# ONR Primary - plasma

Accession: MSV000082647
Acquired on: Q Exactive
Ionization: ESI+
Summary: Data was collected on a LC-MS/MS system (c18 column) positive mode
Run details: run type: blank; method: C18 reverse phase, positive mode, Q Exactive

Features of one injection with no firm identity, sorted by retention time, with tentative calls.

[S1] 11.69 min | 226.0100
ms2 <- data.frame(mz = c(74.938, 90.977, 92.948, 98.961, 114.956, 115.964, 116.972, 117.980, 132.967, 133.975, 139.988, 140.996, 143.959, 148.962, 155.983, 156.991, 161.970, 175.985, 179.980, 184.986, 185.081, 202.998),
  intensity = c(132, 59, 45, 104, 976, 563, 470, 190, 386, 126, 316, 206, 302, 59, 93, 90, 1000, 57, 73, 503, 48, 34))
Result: Likely inorganic or metal-containing ion. (p = 0.80)

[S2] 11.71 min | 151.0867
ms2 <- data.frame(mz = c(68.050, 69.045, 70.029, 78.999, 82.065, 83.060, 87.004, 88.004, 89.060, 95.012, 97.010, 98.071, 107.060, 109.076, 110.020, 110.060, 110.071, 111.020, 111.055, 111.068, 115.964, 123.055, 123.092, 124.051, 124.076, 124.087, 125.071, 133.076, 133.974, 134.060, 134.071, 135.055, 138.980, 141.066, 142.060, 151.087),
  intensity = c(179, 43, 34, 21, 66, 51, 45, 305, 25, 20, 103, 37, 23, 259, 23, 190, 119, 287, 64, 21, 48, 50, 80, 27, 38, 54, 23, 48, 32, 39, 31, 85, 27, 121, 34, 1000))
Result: Composition C8H11N2O+; not identified further. (p = 0.97).
Peak assignments: 68.050 C4H6N+ (loss of C4H5NO); 69.045 C3H5N2+ (loss of C5H6O); 70.029 C3H4NO+ (loss of C5H7N); 82.065 C5H8N+ (loss of C3H3NO); 83.060 C4H7N2+ (loss of C4H4O); 107.060 C6H7N2+ (loss of C2H4O); 109.076 C6H9N2+ (loss of C2H2O); 110.060 C6H8NO+ (loss of C2H3N); 111.055 C5H7N2O+ (loss of C3H4); 123.055 C6H7N2O+ (loss of C2H4); 123.092 C7H11N2+ (loss of CO); 124.076 C7H10NO+ (loss of HCN); 125.071 C6H9N2O+ (loss of C2H2); 133.076 C8H9N2+ (loss of H2O); 134.060 C8H8NO+ (loss of NH3); 135.055 C7H7N2O+ (loss of CH4); 151.087 C8H11N2O+ precursor

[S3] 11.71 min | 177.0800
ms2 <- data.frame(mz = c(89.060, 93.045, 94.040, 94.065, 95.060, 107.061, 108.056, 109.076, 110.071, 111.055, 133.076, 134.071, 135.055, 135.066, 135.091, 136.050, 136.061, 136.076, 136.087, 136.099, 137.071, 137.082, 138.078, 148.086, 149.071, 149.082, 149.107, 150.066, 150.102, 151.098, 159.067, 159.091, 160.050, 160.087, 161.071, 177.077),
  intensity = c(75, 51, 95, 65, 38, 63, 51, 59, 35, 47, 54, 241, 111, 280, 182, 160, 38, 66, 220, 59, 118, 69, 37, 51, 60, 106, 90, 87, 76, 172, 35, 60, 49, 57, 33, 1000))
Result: Ion formula probably C8H9N4O+. (p = 0.88).
Peak assignments: 93.045 C5H5N2+ (loss of C3H4N2O); 94.040 C4H4N3+ (loss of C4H5NO); 94.065 C6H8N+ (loss of C2HN3O); 95.060 C5H7N2+ (loss of C3H2N2O); 107.061 C6H7N2+ (loss of C2H2N2O); 108.056 C5H6N3+ (loss of C3H3NO); 109.076 C6H9N2+ (loss of C2N2O); 110.071 C5H8N3+ (loss of C3HNO); 111.055 C5H7N2O+ (loss of C3H2N2); 134.071 C7H8N3+ (loss of HNCO); 135.055 C7H7N2O+ (loss of CH2N2); 135.066 C6H7N4+ (loss of C2H2O); 136.050 C6H6N3O+ (loss of C2H3N); 137.071 C7H9N2O+ (loss of CN2); 149.082 C7H9N4+ (loss of CO); 150.066 C7H8N3O+ (loss of HCN); 159.067 C8H7N4+ (loss of H2O); 160.050 C8H6N3O+ (loss of NH3); 177.077 C8H9N4O+ precursor

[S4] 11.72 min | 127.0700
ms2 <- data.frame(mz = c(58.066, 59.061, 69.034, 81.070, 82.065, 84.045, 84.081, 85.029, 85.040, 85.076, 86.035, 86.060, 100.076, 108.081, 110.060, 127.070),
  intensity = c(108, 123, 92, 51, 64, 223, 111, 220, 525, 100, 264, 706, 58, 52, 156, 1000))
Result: No confident match or formula.

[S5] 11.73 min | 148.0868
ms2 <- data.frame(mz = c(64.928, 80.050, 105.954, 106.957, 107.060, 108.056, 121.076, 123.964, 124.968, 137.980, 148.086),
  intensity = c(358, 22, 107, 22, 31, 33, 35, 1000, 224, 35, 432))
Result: Ion formula probably C8H10N3+. This scan alone may not settle the call. Much of the strong signal is not assigned to this ion.

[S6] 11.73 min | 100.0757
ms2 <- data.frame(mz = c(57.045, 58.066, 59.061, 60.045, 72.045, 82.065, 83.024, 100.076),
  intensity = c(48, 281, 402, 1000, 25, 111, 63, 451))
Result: C5H10NO+; most likely C5H9NO as [M+H]+. No structure assigned. (p = 0.86).
Peak assignments: 58.066 C3H8N+ (loss of C2H2O); 60.045 C2H6NO+ (loss of C3H4); 82.065 C5H8N+ (loss of H2O); 100.076 C5H10NO+ precursor
Possible structures for C5H9NO [M+H]+ (probability): N-[(Z)-prop-1-enyl]acetamide, CC=CNC(C)=O (0.07); N-prop-1-en-2-ylacetamide, C=C(C)NC(C)=O (0.05); not listed (0.88)

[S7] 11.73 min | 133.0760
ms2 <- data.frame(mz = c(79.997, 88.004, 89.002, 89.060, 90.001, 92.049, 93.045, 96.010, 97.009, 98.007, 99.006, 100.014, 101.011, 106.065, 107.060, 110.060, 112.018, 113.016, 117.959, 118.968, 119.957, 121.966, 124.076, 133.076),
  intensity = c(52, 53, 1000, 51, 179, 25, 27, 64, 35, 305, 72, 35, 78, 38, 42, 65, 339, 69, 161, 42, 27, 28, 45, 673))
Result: Composition C8H9N2+; not identified further. Possibly formed in the source. Much of the strong signal is not assigned to this ion.

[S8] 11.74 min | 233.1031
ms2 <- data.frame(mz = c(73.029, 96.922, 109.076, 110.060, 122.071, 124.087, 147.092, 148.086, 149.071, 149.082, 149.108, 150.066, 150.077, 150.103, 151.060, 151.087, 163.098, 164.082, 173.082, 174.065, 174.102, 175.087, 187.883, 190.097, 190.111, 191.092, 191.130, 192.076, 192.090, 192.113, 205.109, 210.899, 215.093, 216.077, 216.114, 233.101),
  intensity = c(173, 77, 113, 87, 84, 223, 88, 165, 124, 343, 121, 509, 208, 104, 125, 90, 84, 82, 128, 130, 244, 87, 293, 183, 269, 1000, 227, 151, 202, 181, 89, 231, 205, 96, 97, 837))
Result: Ion formula probably C11H13N4O2+. (p = 0.63).
Peak assignments: 73.029 C3H5O2+; 109.076 C6H9N2+; 110.060 C6H8NO+; 122.071 C6H8N3+; 124.087 C6H10N3+; 147.092 C9H11N2+ (loss of C2H2N2O2); 148.086 C8H10N3+ (loss of C3H3NO2); 149.071 C8H9N2O+ (loss of C3H4N2O); 149.082 C7H9N4+ (loss of C4H4O2); 149.108 C9H13N2+ (loss of C2N2O2); 150.066 C7H8N3O+ (loss of C4H5NO); 150.103 C8H12N3+ (loss of C3HNO2); 151.087 C8H11N2O+ (loss of C3H2N2O); 163.098 C8H11N4+ (loss of C3H2O2); 164.082 C8H10N3O+ (loss of C3H3NO); 173.082 C9H9N4+ (loss of C2H4O2); 174.065 C9H8N3O+ (loss of C2H5NO); 174.102 C10H12N3+ (loss of CHNO2); 175.087 C10H11N2O+ (loss of CH2N2O); 190.097 C10H12N3O+ (loss of HNCO); 191.092 C9H11N4O+ (loss of C2H2O); 192.076 C9H10N3O2+ (loss of C2H3N); 192.090 C10H12N2O2+•; 205.109 C10H13N4O+ (loss of CO); 215.093 C11H11N4O+ (loss of H2O); 216.077 C11H10N3O2+ (loss of NH3); 233.101 C11H13N4O2+ precursor

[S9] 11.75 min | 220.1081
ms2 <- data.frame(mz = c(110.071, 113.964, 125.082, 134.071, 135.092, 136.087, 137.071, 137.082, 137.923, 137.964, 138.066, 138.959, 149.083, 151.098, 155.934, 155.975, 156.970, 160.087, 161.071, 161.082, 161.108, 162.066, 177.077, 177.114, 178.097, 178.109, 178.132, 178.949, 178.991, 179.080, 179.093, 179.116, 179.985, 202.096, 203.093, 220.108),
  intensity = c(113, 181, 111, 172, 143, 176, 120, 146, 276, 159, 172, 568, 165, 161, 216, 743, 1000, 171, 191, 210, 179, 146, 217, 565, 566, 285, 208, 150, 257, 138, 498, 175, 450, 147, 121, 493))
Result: Losses from the precursor: C2H2O to 178.097, C2H4O2 to 160.087.

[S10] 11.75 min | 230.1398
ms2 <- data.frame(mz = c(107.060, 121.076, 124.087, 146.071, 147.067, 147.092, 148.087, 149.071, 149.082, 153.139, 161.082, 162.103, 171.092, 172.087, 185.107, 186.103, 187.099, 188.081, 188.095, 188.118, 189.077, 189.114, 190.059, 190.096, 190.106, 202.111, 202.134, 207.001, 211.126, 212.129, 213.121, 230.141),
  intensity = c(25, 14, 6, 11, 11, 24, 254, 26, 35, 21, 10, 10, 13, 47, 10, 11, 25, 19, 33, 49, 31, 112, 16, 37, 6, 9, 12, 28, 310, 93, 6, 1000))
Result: Composition C12H16N5+; not identified further. (p = 0.99).
Peak assignments: 107.060 C6H7N2+; 121.076 C7H9N2+; 147.092 C9H11N2+ (loss of C3H5N3); 148.087 C8H10N3+ (loss of C4H6N2); 149.082 C7H9N4+ (loss of C5H7N); 171.092 C11H11N2+ (loss of CH5N3); 172.087 C10H10N3+ (loss of C2H6N2); 187.099 C10H11N4+ (loss of C2H5N); 188.118 C11H14N3+ (loss of CH2N2); 189.114 C10H13N4+ (loss of C2H3N); 230.141 C12H16N5+ precursor

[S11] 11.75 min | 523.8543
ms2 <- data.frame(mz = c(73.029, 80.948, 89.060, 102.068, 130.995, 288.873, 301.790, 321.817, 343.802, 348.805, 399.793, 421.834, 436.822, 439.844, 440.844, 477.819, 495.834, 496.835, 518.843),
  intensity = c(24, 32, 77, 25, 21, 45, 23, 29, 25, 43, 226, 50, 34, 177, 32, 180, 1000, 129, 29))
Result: Likely inorganic or metal-containing ion. (p = 0.80)

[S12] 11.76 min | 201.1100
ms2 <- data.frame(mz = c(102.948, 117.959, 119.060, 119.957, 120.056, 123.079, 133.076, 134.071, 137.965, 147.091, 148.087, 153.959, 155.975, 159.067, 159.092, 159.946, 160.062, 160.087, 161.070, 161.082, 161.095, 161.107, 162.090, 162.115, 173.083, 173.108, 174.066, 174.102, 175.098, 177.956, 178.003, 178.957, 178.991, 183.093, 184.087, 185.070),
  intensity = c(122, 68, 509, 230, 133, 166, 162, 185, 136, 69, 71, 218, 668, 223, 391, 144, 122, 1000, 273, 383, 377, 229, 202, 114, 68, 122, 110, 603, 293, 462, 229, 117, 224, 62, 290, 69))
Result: Unassigned.

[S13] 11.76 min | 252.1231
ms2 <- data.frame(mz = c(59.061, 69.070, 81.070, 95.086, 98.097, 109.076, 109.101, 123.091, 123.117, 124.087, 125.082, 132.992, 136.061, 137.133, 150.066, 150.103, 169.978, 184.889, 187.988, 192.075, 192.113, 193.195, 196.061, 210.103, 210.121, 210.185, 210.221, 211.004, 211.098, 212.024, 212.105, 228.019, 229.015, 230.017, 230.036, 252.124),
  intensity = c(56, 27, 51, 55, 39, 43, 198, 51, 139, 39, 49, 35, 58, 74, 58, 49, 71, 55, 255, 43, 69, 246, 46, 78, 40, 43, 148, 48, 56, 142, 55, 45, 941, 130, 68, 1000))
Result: Composition C12H15N5Na+; not identified further. Another ion of the same compound would help confirm this.

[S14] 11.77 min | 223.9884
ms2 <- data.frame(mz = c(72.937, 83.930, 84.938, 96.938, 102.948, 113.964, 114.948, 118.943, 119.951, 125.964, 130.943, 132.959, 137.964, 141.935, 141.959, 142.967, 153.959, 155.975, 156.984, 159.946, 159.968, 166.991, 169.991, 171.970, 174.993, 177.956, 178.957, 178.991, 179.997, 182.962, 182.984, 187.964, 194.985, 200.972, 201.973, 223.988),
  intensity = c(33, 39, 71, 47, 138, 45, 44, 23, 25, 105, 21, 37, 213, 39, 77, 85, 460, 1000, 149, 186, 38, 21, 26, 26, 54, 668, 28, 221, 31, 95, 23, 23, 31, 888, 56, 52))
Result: Likely inorganic or metal-containing ion. (p = 0.80)

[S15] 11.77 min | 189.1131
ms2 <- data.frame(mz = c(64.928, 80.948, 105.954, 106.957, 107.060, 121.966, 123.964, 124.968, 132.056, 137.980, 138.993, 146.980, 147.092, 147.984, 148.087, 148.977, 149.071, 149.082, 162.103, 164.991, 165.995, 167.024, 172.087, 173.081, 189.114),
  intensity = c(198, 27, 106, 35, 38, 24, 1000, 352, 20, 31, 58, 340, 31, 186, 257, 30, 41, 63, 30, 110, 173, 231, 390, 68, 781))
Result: Composition C10H13N4+; not identified further. This scan alone may not settle the call. Much of the strong signal is not assigned to this ion.

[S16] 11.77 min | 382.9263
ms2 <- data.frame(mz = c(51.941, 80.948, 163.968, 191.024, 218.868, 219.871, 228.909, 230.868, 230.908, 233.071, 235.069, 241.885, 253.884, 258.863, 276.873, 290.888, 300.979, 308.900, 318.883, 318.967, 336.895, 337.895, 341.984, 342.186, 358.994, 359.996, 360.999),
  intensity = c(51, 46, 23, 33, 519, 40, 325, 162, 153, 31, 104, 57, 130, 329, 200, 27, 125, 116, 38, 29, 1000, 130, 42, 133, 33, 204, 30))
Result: Likely inorganic or metal-containing ion. (p = 0.80)
